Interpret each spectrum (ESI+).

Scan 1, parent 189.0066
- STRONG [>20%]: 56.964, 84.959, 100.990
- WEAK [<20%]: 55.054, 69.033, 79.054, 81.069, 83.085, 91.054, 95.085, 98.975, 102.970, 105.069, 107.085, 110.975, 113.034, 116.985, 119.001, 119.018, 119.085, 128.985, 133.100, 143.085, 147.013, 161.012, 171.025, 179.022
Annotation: Probably not a sample metabolite as such: calcium adduct ion, CaC5H9O5+. A better scan would help confirm this. It comes off at 192 s.

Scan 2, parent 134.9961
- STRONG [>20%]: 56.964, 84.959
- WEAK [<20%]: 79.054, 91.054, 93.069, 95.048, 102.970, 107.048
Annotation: Probably not a sample metabolite as such: calcium adduct ion, CaC2H7O4+. It comes off at 191 s.

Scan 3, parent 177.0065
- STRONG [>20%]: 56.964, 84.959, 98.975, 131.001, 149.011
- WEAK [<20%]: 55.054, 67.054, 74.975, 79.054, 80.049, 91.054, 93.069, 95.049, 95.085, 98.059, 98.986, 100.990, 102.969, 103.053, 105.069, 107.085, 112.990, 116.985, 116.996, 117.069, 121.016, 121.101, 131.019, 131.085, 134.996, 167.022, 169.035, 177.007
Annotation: Probably not a sample metabolite as such: calcium adduct ion, CaC4H9O5+. It comes off at 194 s.

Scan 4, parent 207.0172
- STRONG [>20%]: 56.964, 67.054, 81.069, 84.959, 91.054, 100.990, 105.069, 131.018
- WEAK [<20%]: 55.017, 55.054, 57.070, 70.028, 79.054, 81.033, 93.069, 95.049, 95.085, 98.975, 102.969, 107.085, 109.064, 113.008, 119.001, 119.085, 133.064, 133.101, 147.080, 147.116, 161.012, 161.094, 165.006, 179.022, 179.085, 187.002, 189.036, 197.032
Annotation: Probably not a sample metabolite as such: calcium adduct ion, CaC5H11O6+. It comes off at 192 s.

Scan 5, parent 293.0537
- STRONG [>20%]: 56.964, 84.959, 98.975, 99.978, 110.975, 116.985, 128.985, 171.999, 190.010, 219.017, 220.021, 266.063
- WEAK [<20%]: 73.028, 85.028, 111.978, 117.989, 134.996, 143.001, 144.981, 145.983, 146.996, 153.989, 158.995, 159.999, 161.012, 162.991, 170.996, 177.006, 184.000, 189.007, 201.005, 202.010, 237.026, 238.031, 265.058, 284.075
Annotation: Probably not a sample metabolite as such: calcium adduct ion, CaC10H16NO5Na+. It comes off at 194 s.

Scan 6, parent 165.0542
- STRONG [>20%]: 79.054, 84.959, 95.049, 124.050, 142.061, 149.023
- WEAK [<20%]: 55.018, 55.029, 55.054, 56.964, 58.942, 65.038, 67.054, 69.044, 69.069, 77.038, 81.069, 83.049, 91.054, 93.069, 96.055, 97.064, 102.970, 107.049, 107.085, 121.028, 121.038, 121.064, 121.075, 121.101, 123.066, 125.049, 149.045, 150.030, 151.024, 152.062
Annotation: The ion is C9H9O3+. Much of the strong signal is not assigned to this ion. It comes off at 192 s.

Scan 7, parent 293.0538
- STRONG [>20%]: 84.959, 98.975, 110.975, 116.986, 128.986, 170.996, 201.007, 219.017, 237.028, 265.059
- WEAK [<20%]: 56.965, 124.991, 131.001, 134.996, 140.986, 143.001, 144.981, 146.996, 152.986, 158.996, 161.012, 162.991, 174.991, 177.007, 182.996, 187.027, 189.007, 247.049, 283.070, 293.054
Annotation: Probably not a sample metabolite as such: calcium adduct ion, CaC9H17O8+. It comes off at 192 s.

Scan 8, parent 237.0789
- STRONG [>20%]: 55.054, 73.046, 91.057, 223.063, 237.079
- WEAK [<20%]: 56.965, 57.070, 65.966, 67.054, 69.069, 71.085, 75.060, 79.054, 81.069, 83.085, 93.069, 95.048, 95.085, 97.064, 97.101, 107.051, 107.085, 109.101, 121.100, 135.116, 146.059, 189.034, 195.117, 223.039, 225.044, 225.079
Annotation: Likely siloxane background ion. It comes off at 190 s.

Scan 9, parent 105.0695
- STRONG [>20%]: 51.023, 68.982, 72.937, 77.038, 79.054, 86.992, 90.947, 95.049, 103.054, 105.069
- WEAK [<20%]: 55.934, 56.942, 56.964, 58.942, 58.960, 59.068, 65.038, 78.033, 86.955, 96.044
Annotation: Tentative composition C8H9+. It comes off at 191 s.

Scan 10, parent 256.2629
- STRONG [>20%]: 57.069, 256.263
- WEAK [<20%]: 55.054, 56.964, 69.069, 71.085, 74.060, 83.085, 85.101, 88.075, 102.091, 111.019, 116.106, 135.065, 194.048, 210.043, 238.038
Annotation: Likely Palmitamide, CCCCCCCCCCCCCCCC(N)=O or a close isomer (C16H33NO, [M+H]+). It comes off at 190 s.
Chance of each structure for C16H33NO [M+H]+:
- Palmitamide, CCCCCCCCCCCCCCCC(N)=O (0.85)
- none of these (0.15)
Assigned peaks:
- 55.054: C4H7+
- 57.069: C4H9+ (C12H25NO lost)
- 69.069: C5H9+ (C11H25NO lost)
- 71.085: C5H11+ (C11H23NO lost)
- 74.060: C3H8NO+ (C13H26 lost)
- 83.085: C6H11+ (C10H23NO lost)
- 85.101: C6H13+ (C10H21NO lost)
- 88.075: C4H10NO+ (C12H24 lost)
- 102.091: C5H12NO+ (C11H22 lost)
- 116.106: C6H14NO+ (C10H20 lost)
- 256.263: precursor

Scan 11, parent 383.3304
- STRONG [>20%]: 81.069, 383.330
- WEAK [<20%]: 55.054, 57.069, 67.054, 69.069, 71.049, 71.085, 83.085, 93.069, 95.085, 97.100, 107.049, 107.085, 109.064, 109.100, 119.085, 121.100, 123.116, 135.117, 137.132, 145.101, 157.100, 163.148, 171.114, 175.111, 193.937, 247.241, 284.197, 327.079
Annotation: [M+H]+ of C27H42O; a weak lead is 3,5-cholestadien-7-one, CC(C)CCCC(C)C1CCC2C3C(=O)C=C4C=CCCC4(C)C3CCC12C or something close to it. Class: Steroids and steroid derivatives. It comes off at 191 s.
Chance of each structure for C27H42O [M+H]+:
- 3,5-cholestadien-7-one, CC(C)CCCC(C)C1CCC2C3C(=O)C=C4C=CCCC4(C)C3CCC12C (0.41)
- CC(C)CCCC(C)C1CCC2C3=CC=C4CC(=O)CCC4(C)C3CCC21C (0.20)
- CC(C)CCCC(C)C1CCC2C3=CC(=O)C4CC=CCC4(C)C3CCC21C (0.06)
- none of these (0.33)
Assigned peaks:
- 55.054: C4H7+
- 57.069: C4H9+
- 67.054: C5H7+
- 69.069: C5H9+
- 71.049: C4H7O+
- 71.085: C5H11+
- 81.069: C6H9+
- 83.085: C6H11+
- 93.069: C7H9+
- 95.085: C7H11+
- 97.100: C7H13+
- 107.049: C7H7O+
- 107.085: C8H11+
- 109.064: C7H9O+
- 109.100: C8H13+
- 119.085: C9H11+
- 121.100: C9H13+
- 123.116: C9H15+
- 135.117: C10H15+
- 137.132: C10H17+
- 145.101: C11H13+
- 157.100: C12H13+
- 163.148: C12H19+
- 175.111: C12H15O+
- 247.241: C18H31+ (C9H12O lost)
- 383.330: precursor

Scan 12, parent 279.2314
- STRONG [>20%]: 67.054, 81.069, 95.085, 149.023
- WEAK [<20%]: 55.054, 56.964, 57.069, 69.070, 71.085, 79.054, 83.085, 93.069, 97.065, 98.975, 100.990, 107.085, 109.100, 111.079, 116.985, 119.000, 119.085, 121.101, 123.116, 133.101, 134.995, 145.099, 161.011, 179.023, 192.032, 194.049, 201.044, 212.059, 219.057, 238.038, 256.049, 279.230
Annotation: The ion is C18H31O2+. It comes off at 190 s.
Assigned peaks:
- 55.054: C4H7+
- 57.069: C4H9+
- 67.054: C5H7+
- 69.070: C5H9+
- 71.085: C5H11+
- 79.054: C6H7+
- 81.069: C6H9+ (C12H22O2 lost)
- 83.085: C6H11+ (C12H20O2 lost)
- 93.069: C7H9+ (C11H22O2 lost)
- 95.085: C7H11+ (C11H20O2 lost)
- 107.085: C8H11+ (C10H20O2 lost)
- 109.100: C8H13+ (C10H18O2 lost)
- 119.085: C9H11+ (C9H20O2 lost)
- 121.101: C9H13+ (C9H18O2 lost)
- 123.116: C9H15+ (C9H16O2 lost)
- 133.101: C10H13+ (C8H18O2 lost)
- 279.230: precursor

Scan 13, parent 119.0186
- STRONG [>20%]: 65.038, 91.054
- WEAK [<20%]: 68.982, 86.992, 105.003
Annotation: Probably not a sample metabolite as such: magnesium adduct ion, MgC2H7O4+. A better scan would help confirm this. It comes off at 192 s.

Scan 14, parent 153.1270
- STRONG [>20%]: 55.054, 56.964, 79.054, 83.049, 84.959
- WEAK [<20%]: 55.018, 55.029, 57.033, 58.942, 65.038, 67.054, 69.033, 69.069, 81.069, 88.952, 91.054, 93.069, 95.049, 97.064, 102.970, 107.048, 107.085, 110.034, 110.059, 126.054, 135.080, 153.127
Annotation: C10H17O+; most likely C10H16O as [M+H]+. No structure assigned. Much of the strong signal is not assigned to this ion. It comes off at 191 s.

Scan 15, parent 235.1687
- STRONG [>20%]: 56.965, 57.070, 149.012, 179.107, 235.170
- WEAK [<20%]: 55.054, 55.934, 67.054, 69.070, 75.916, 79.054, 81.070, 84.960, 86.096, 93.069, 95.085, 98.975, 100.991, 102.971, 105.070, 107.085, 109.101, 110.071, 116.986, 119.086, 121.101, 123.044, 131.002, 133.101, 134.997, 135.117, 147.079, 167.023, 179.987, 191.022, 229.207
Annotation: Losses from the precursor: C4H8 to 179.107. Fragments with one fitting formula: 133.101 C10H13+, 121.101 C9H13+, 107.085 C8H11+, 105.070 C8H9+, 95.085 C7H11+, 93.069 C7H9+, 86.096 C5H12N+, 81.070 C6H9+, 79.054 C6H7+, 69.070 C5H9+, 67.054 C5H7+, 57.070 C4H9+, 55.054 C4H7+. No formula scored well. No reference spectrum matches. It comes off at 190 s.

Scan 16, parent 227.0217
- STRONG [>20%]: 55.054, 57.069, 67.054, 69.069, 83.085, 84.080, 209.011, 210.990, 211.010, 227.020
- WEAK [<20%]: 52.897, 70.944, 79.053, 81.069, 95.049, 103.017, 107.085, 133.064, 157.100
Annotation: Losses from the precursor: H2O to 209.011. Fragments with one fitting formula: 95.049 C6H7O+, 79.053 C6H7+, 69.069 C5H9+, 67.054 C5H7+, 57.069 C4H9+, 55.054 C4H7+. No formula scored well. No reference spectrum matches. It comes off at 190 s.

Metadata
Sample origin: Homo sapiens
Acquired on: Orbitrap Fusion Lumos
This injection: extract: cold ethanol protein precipitation; method: C18 HSS T3, positive mode; material: plasma (NIST SRM 1950)
Study: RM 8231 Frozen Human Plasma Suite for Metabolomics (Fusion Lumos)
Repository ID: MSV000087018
